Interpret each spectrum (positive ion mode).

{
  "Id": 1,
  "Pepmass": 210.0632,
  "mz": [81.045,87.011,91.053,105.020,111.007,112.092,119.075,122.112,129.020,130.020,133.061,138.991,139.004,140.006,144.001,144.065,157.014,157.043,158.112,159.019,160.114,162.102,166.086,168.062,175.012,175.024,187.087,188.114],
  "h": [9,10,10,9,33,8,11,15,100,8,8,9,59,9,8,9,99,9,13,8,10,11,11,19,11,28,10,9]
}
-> Composition C6H12NO7+; not identified further. Retention 1.6 min.
Fragment ions: 105.020: C3H5O4+ (C3H7NO3 lost); 111.007: C5H3O3+ (CH9NO4 lost); 157.014: C6H5O5+ (2 H2O + NH3 lost); 175.024: C6H7O6+ (H2O + NH3 lost)
Possible structures for C6H8O7 [M+NH4]+ (probability): Citric acid, O=C(O)CC(O)(CC(=O)O)C(=O)O (0.24); none of these (0.76)

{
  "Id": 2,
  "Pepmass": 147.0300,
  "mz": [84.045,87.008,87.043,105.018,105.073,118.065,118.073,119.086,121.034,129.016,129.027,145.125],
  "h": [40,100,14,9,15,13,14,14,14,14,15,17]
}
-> C5H7O5+; most likely C5H6O5 as [M+H]+. No structure assigned. Much of the strong signal is not assigned to this ion. Retention 1.6 min.

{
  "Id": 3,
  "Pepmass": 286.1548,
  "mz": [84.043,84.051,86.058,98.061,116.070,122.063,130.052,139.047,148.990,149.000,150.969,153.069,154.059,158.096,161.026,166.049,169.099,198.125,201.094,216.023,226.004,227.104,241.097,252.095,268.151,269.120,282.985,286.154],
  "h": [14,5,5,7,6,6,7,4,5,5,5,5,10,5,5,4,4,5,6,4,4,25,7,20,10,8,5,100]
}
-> Precursor loses C2H7N to 241.097. Low-mass fragments fit 116.070 C5H10NO2+. Retention 1.6 min.
